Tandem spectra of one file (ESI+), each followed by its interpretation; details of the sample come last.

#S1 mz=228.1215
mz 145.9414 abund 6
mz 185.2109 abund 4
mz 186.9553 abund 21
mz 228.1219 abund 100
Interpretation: Composition C9H19NNaO4+; not identified further. This ion alone may not settle the call. Retention time: 3.9 min.

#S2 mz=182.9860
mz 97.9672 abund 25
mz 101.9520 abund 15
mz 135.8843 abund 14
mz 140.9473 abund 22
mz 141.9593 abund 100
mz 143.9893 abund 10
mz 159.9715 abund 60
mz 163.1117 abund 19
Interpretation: Probably not a sample metabolite as such: iron adduct ion, FeC5H7N2O2+. Retention time: 4.0 min.

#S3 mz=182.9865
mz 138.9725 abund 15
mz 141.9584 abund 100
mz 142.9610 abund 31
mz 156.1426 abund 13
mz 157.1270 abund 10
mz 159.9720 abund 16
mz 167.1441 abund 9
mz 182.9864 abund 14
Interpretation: Likely inorganic or metal-containing ion. A better scan would help confirm this. Retention time: 4.0 min.

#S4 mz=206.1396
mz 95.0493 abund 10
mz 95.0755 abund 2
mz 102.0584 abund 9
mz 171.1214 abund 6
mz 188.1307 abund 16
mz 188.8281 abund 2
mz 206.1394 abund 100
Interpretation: Composition C9H20NO4+; not identified further. A better scan would help confirm this. Retention time: 4.1 min.

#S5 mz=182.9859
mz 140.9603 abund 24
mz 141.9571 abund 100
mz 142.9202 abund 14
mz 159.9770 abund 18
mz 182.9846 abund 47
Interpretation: Likely inorganic or metal-containing ion. A better scan would help confirm this. Retention time: 4.1 min.

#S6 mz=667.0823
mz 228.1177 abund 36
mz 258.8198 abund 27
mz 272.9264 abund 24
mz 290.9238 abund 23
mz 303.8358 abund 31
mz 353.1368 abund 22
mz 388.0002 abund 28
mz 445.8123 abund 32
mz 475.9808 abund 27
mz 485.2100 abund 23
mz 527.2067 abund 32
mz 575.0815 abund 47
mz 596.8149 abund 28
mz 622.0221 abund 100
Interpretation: Precursor loses C2H7N to 622.0221. No formula scored well. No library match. Retention time: 4.1 min.

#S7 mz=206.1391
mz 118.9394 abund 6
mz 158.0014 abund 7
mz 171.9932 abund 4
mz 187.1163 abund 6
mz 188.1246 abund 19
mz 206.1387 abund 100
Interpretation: Best ion formula, uncertain: C9H20NO4+. Retention time: 4.1 min.

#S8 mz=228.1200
mz 83.0494 abund 16 = C5H7O+
mz 186.9498 abund 10
mz 228.1216 abund 100 = C9H19NNaO4+ (precursor)
Interpretation: Likely Dexpanthenol, CC(C)(CO)C(O)C(=O)NCCCO (C9H19NO4, [M+Na]+). Likely class: Fatty Acyls. This ion alone may not settle the call. Retention time: 4.2 min.

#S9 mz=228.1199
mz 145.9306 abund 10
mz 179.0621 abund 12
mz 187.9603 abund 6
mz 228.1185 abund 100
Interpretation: Composition C9H19NNaO4+; not identified further. This ion alone may not settle the call. Retention time: 4.2 min.

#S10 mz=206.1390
mz 76.0765 abund 5 = C3H10NO+
mz 95.0537 abund 3
mz 102.0576 abund 3
mz 111.1140 abund 4
mz 160.0511 abund 5
mz 188.1299 abund 11 = C9H18NO3+
mz 206.1391 abund 100 = C9H20NO4+ (precursor)
Interpretation: Likely Dexpanthenol, CC(C)(CO)C(O)C(=O)NCCCO (C9H19NO4, [M+H]+). Likely class: Fatty Acyls. A better scan would help confirm this. Retention time: 4.3 min.
Candidates for C9H19NO4 [M+H]+, with the chance of each: 0.79 Dexpanthenol, CC(C)(CO)C(O)C(=O)NCCCO | 0.21 none of these

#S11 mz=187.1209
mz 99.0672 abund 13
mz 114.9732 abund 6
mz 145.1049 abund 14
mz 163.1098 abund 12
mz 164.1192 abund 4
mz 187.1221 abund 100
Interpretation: Composition C10H16N2Na+; not identified further. This ion alone may not settle the call. Retention time: 4.3 min.

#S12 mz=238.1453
mz 178.1214 abund 100 = C11H16NO+
mz 179.1235 abund 55
mz 238.1474 abund 45
Interpretation: Best ion formula, uncertain: C13H20NO3+. Retention time: 4.5 min.

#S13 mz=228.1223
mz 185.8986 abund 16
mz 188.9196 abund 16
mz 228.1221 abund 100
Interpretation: Best ion formula, uncertain: C9H19NNaO4+. This ion alone may not settle the call. Retention time: 4.8 min.

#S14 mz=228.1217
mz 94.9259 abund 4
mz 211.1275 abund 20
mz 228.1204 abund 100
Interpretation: Best ion formula, uncertain: C9H19NNaO4+. This ion alone may not settle the call. Retention time: 4.9 min.

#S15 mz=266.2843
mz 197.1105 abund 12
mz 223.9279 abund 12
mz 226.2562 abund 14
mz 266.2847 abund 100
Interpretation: Composition C18H36N+; not identified further. A better scan would help confirm this. Retention time: 5.0 min.

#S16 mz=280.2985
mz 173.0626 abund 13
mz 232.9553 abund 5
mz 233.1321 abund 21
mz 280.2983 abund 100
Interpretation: Best ion formula, uncertain: C19H38N+. Retention time: 5.3 min.

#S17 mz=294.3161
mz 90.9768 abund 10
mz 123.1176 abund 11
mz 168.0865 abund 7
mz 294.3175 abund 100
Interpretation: Best ion formula, uncertain: C20H40N+. Retention time: 5.5 min.

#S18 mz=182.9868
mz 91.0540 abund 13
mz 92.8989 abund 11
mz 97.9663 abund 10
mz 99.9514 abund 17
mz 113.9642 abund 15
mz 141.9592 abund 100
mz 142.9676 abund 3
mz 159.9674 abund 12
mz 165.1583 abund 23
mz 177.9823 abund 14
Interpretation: Likely inorganic or metal-containing ion. A better scan would help confirm this. Retention time: 5.7 min.

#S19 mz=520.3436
mz 137.1588 abund 16
mz 184.0714 abund 72 = C5H15NO4P+
mz 198.9501 abund 14
mz 244.0903 abund 30
mz 248.9751 abund 16
mz 269.1019 abund 25
mz 308.2602 abund 8 = C19H34NO2+
mz 313.2671 abund 14
mz 321.9961 abund 18
mz 459.3116 abund 6
mz 477.0600 abund 9
mz 502.3411 abund 12
mz 518.2641 abund 10
mz 520.3448 abund 100 = C26H51NO7P+ (precursor)
Interpretation: A weak lead: LPC 18:2, C26H50NO7P, [M+H]+. A better scan would help confirm this. Retention time: 5.8 min.

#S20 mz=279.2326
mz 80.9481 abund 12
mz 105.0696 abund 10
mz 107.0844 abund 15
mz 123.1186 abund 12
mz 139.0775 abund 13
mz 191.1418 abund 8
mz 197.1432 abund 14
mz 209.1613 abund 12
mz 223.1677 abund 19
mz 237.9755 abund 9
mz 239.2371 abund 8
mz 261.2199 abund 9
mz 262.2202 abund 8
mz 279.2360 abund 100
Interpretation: Precursor loses H2O to 261.2199, C4H8 to 223.1677. No formula scored well. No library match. Retention time: 5.8 min.

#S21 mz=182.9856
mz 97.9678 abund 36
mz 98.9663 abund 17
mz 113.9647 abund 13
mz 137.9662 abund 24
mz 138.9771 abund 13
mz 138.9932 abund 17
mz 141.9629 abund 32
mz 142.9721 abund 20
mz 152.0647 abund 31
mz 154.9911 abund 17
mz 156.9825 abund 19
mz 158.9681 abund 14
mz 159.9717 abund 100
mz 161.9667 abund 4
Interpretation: Likely inorganic or metal-containing ion. A better scan would help confirm this. Retention time: 5.8 min.

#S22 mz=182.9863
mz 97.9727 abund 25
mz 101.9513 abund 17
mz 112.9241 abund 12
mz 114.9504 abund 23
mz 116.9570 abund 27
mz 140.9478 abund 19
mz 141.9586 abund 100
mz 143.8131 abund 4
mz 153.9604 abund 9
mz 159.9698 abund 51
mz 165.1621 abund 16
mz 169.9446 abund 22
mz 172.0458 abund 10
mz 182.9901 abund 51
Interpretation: Probably not a sample metabolite as such: iron adduct ion, FeC5H7N2O2+. A better scan would help confirm this. Retention time: 5.8 min.

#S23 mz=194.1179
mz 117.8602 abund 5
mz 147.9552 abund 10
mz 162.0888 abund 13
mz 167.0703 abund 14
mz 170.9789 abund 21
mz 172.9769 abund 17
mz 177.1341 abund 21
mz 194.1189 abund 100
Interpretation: Best ion formula, uncertain: C11H16NO2+. Retention time: 5.9 min.

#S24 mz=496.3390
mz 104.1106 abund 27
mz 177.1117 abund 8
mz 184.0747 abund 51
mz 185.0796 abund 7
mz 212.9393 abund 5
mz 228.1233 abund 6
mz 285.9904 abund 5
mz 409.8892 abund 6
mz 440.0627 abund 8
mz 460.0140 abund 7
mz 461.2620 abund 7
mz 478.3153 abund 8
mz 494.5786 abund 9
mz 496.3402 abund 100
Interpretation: Composition C24H51NO7P+; not identified further. Retention time: 5.9 min.

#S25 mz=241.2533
mz 83.0862 abund 92 = C6H11+
mz 97.0994 abund 100 = C7H13+
mz 99.1176 abund 43 = C7H15+
mz 103.0698 abund 36
mz 112.1212 abund 34
mz 125.1375 abund 45
mz 133.9689 abund 52
mz 137.9586 abund 23
mz 139.1496 abund 45 = C10H19+
mz 163.0853 abund 48
mz 167.1809 abund 54 = C12H23+
mz 168.1866 abund 50
Interpretation: Best ion formula, uncertain: C16H33O+. Retention time: 5.9 min.

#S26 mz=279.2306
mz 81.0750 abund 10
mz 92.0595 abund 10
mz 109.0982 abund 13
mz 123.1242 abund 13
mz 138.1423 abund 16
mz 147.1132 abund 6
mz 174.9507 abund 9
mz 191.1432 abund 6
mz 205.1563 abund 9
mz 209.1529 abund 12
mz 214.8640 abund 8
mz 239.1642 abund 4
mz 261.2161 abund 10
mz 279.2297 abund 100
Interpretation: Composition C18H31O2+; not identified further. A better scan would help confirm this. Retention time: 5.9 min.

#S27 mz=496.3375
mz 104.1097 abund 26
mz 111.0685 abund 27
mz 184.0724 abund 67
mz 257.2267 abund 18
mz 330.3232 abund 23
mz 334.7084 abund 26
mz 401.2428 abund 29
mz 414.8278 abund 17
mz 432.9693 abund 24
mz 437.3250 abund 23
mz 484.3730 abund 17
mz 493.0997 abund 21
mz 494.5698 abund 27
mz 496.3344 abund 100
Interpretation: Best ion formula, uncertain: C24H51NO7P+. Retention time: 5.9 min.

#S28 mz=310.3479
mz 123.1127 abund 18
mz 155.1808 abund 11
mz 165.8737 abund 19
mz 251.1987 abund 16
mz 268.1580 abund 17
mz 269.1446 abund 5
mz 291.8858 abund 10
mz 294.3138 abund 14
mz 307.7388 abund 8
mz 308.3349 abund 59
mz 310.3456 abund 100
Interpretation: Best ion formula, uncertain: C21H44N+. A better scan would help confirm this. Retention time: 6.0 min.

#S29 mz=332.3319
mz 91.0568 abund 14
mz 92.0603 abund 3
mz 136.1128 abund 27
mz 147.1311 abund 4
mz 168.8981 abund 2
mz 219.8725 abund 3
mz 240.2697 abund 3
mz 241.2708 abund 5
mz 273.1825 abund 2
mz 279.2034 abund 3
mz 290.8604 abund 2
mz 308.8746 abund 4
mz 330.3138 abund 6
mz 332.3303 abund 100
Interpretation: Composition C23H42N+; not identified further. A better scan would help confirm this. Retention time: 6.0 min.

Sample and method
Mass spectrometer: maXis
Study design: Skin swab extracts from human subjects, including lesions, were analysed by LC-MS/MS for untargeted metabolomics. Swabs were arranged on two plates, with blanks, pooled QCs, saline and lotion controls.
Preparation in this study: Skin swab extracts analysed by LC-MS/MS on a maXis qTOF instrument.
Run type: standard
Material: Aveeno body product (lotion)
Title: skin swabs
